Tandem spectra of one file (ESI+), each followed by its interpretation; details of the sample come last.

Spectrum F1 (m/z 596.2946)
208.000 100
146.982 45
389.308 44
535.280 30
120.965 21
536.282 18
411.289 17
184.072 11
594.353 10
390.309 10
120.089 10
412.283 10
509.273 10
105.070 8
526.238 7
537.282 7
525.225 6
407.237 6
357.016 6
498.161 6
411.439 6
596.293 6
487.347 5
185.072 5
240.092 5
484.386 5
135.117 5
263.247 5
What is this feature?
Tentative composition C28H48NNaO9P+. This ion alone may not settle the call. (p = 0.61). Elutes at 6.4 min.
Peak assignments: 105.070 C8H9+; 135.117 C10H15+; 146.982 C2H5NaO4P+; 389.308 C25H41O3+; 525.225 C24H39NaO9P+ loss of C4H9N; 535.280 C27H45NaO7P+ loss of CH3NO2; 596.293 C28H48NNaO9P+ (precursor)

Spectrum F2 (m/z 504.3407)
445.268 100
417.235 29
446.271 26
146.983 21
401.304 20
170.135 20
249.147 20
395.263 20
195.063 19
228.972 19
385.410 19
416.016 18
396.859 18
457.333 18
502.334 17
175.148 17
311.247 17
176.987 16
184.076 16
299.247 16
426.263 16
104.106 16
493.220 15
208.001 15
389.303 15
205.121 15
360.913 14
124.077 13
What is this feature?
Tentative composition C24H52NNaO6P+. A better scan would help confirm this. Elutes at 6.4 min.

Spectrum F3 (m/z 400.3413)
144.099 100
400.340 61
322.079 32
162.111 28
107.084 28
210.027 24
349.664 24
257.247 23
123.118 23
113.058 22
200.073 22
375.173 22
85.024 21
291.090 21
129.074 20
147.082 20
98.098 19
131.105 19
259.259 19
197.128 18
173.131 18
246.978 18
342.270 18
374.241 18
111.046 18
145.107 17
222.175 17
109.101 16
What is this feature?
Tentative composition C23H46NO4+. Much of the strong signal is not assigned to this ion. Elutes at 6.5 min.

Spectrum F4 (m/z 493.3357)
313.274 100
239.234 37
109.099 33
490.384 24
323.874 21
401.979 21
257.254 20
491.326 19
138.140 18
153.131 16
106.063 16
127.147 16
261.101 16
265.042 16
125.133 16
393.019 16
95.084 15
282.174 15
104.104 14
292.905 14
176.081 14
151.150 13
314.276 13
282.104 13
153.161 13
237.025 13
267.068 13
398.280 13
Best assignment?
Tentative composition C25H49O9+. Much of the strong signal is not assigned to this ion. Elutes at 6.6 min.

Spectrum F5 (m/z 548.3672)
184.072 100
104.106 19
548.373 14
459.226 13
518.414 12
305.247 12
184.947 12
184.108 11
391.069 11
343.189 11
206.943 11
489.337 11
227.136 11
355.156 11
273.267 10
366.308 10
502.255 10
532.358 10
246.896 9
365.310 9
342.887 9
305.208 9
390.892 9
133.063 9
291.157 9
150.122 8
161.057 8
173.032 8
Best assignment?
A weak lead: LPC 20:2, C28H54NO7P, [M+H]+. A better scan would help confirm this. (p = 0.69). Elutes at 6.6 min.
Peak assignments: 104.106 C5H14NO+; 184.072 C5H15NO4P+; 184.108 C6H19NO3P+; 291.157 C17H23O4+; 305.247 C20H33O2+; 343.189 C14H32O7P+; 489.337 C26H50O6P+ loss of C2H5NO; 548.373 C28H55NO7P+ (precursor)

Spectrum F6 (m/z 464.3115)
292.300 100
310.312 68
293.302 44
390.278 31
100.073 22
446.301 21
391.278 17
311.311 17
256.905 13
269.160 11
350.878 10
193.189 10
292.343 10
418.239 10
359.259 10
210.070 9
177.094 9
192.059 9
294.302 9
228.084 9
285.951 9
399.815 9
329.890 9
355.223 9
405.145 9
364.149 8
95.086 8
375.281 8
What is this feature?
Tentative composition C23H47NO6P+. (p = 0.85). Elutes at 6.6 min.
Peak assignments: 95.086 C7H11+; 292.300 C20H38N+ loss of C3H9O6P; 310.312 C20H40NO+ loss of C3H7O5P; 355.223 C16H36O6P+ loss of C7H11N; 359.259 C23H35O3+ loss of H12NO3P; 390.278 C20H41NO4P+ loss of C3H6O2; 446.301 C23H45NO5P+ loss of H2O

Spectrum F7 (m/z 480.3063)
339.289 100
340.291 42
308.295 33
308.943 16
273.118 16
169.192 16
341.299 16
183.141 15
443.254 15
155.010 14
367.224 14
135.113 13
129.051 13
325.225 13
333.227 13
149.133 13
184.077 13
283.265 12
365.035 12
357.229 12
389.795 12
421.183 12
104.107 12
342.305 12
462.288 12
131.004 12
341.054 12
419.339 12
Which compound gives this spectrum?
Tentative composition C23H47NO7P+. (p = 0.74). Elutes at 6.7 min.
Peak assignments: 104.107 C5H14NO+; 149.133 C11H17+; 155.010 C3H8O5P+; 184.077 C12H10NO+; 283.265 C18H35O2+ loss of C5H12NO5P; 308.295 C20H38NO+ loss of C3H9O6P; 339.289 C21H39O3+ loss of C2H8NO4P; 367.224 C17H36O6P+ loss of C6H11NO

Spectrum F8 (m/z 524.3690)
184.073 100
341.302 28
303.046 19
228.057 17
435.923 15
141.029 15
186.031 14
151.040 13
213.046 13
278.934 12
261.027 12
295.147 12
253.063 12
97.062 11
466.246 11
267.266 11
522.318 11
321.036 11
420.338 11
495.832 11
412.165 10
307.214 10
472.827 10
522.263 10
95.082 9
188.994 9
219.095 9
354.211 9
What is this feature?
Tentative composition C26H55NO7P+. A better scan would help confirm this. Elutes at 6.7 min.

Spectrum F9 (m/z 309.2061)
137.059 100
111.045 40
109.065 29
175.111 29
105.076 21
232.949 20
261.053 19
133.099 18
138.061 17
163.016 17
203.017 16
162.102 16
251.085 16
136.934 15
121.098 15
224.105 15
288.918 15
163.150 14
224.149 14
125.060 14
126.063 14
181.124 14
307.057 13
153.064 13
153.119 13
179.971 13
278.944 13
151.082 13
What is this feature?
Tentative composition C18H29O4+. Much of the strong signal is not assigned to this ion. Elutes at 6.9 min.

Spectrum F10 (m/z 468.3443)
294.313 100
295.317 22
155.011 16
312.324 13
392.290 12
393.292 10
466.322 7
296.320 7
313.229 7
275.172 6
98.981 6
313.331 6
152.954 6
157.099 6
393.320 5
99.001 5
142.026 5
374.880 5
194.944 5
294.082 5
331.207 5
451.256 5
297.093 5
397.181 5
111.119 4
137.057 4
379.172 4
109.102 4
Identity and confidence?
A weak lead: LPE O-18:0, C23H50NO6P, [M+H]+. (p = 0.57). Elutes at 6.9 min.
Peak assignments: 109.102 C8H13+; 142.026 C2H9NO4P+; 157.099 C12H13+; 294.313 C20H40N+ loss of C3H11O6P; 312.324 C20H42NO+ loss of C3H9O5P; 392.290 C20H43NO4P+ loss of C3H8O2

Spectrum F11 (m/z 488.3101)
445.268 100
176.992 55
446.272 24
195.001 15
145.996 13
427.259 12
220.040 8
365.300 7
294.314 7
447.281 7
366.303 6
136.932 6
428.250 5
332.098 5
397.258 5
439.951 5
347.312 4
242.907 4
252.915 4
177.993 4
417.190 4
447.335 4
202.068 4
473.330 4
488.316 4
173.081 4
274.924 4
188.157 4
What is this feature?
A weak lead: LPE O-18:1, C23H48NO6P, [M+Na]+. (p = 0.68). Elutes at 7.0 min.
Peak assignments: 145.996 C2H6NNaO3P+; 176.992 C3H7NaO5P+; 294.314 C20H40N+ loss of C3H8NaO6P; 365.300 C21H42NaO3+ loss of C2H6NO3P; 366.303 C22H40NO3+ loss of CH8NaO3P; 427.259 C21H41NaO5P+ loss of C2H7NO; 428.250 C20H40NNaO5P+ loss of C3H8O; 445.268 C21H43NaO6P+ loss of C2H5N; 447.281 C21H45NaO6P+ loss of C2H3N; 488.316 C23H48NNaO6P+ (precursor)

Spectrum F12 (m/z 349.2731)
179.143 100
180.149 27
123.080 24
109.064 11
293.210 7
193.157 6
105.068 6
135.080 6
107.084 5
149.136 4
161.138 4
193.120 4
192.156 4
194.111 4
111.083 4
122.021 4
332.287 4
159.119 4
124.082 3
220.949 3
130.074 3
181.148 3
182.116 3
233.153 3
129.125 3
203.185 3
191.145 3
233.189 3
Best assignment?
Likely formula C22H36O3 ([M+H]+, ion C22H37O3+). (p = 0.90). Elutes at 7.0 min.
Possible structures for C22H36O3 [M+H]+ (probability): 12,15-Epoxy-13,14-dimethyleicosa-10,12,14-trienoic acid, CCCCCc1oc(C=CCCCCCCCCC(=O)O)c(C)c1C, p=50%; 10-(4-octylfuran-3-yl)dec-8-enoic acid, CCCCCCCCc1cocc1CC=CCCCCCCC(=O)O, p=4%; other, p=46%
Peak assignments: 105.068 C8H9+; 107.084 C8H11+; 109.064 C7H9O+; 123.080 C8H11O+; 135.080 C9H11O+; 179.143 C12H19O+ loss of C10H18O2; 193.157 C13H21O+ loss of C9H16O2; 293.210 C18H29O3+ loss of C4H8

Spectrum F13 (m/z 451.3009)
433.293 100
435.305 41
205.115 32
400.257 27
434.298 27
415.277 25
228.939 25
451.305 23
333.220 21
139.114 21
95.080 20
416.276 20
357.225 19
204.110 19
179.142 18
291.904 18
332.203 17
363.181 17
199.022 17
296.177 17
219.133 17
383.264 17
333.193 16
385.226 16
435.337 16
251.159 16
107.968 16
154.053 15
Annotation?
Tentative composition C24H44NaO6+. A better scan would help confirm this. Elutes at 7.1 min.

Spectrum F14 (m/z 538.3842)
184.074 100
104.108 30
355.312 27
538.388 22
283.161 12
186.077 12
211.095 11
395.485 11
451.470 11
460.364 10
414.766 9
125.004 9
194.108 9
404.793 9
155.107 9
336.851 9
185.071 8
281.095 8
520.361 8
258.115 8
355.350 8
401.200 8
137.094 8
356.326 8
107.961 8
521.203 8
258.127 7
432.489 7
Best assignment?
Tentative composition C27H57NO7P+. (p = 0.85). Elutes at 7.1 min.
Peak assignments: 104.108 C5H14NO+; 155.107 C9H15O2+; 211.095 C11H15O4+; 538.388 C27H57NO7P+ (precursor)

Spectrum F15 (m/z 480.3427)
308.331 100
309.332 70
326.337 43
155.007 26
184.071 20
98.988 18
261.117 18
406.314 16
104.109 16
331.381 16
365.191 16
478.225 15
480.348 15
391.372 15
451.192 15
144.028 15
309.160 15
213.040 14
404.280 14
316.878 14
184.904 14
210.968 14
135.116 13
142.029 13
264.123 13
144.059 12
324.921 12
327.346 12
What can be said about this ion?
Tentative composition C24H51NO6P+. Elutes at 7.2 min.

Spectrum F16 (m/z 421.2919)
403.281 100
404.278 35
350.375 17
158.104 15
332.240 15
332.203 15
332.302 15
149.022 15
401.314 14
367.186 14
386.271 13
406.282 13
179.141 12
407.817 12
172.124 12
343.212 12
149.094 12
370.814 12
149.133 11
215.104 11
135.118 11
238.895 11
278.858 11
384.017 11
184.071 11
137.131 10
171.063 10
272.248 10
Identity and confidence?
Tentative composition C25H41O5+. A better scan would help confirm this. Much of the strong signal is not assigned to this ion. Elutes at 7.4 min.

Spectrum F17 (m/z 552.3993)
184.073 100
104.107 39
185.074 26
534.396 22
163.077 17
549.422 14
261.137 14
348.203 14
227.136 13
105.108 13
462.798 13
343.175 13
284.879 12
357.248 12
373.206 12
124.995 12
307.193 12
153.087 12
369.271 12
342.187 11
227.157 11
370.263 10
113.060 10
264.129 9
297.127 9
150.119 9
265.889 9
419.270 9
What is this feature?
Tentative composition C28H59NO7P+. (p = 0.61). Elutes at 7.5 min.
Peak assignments: 104.107 C5H14NO+; 113.060 C6H9O2+; 163.077 C10H11O2+; 184.073 C5H15NO4P+; 534.396 C28H57NO6P+ loss of H2O

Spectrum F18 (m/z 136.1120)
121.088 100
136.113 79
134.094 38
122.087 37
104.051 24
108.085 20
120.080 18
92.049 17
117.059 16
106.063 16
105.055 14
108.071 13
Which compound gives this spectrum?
Tentative composition C9H14N+. A better scan would help confirm this. Elutes at 7.6 min.

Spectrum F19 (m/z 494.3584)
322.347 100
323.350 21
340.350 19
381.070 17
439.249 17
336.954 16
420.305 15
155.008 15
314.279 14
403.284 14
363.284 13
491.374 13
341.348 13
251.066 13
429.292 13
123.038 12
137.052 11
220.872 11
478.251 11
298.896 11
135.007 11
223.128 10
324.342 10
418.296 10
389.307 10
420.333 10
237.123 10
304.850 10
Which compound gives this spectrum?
Tentative composition C25H53NO6P+. A better scan would help confirm this. Elutes at 7.6 min.

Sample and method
Organism: Acropora yongei
Instrument: maXis
Preparation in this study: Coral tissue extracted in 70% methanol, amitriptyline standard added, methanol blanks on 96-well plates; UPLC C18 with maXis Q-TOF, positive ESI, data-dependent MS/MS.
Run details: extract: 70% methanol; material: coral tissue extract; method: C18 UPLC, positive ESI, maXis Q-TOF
Dataset: Coral response to environmental and endogenous stimuli
